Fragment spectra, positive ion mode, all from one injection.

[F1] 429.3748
149.096   14 [C10H13O+]
163.111   15 [C11H15O+]
165.091   100 [C10H13O2+]
166.096   11
175.112   8 [C12H15O+]
177.091   20 [C11H13O2+]
191.108   18
205.123   28 [C13H17O2+]
219.137   10 [C14H19O2+]
429.374   8 [C29H49O2+ precursor]
-> Ion formula probably C29H49O2+. This scan alone may not settle the call. Confidence 0.86. tR 584 s.

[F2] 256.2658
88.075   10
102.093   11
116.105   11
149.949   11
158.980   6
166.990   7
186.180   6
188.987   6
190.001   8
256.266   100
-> Ion formula C16H34NO+; adduct and structure open. This scan alone may not settle the call. tR 460 s.

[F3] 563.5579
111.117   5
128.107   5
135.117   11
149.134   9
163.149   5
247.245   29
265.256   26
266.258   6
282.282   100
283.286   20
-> Ion formula C36H71N2O2+; adduct and structure open. Some main peaks are unassigned, so the spectrum may be mixed. tR 471 s.

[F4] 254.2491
93.070   58 [C7H9+ loss of C9H23NO]
95.086   46 [C7H11+ loss of C9H21NO]
97.064   56 [C6H9O+ loss of C10H23N]
97.100   35 [C7H13+ loss of C9H19NO]
100.075   40 [C5H10NO+ loss of C11H22]
107.085   79 [C8H11+ loss of C8H21NO]
111.080   55 [C7H11O+ loss of C9H21N]
121.101   60 [C9H13+ loss of C7H19NO]
135.116   61 [C10H15+ loss of C6H17NO]
212.238   100 [C14H30N+ loss of C2H2O]
-> Ion formula C16H32NO+; adduct and structure open. Confidence 0.96. tR 430 s.

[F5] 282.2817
93.070   58 [C7H9+ loss of C11H27NO]
95.086   62 [C7H11+ loss of C11H25NO]
100.076   60 [C5H10NO+ loss of C13H26]
107.085   97 [C8H11+ loss of C10H25NO]
109.102   59 [C8H13+ loss of C10H23NO]
111.081   62 [C7H11O+ loss of C11H25N]
114.092   57 [C6H12NO+ loss of C12H24]
121.101   67 [C9H13+ loss of C9H23NO]
135.117   74 [C10H15+ loss of C8H21NO]
240.272   100
-> Ion formula C18H36NO+; adduct and structure open. Confidence 0.99. tR 471 s.

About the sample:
Source: Homo sapiens
Instrument: maXis
Sample: material: plasma
Title: S aureus infection biomarkers
MassIVE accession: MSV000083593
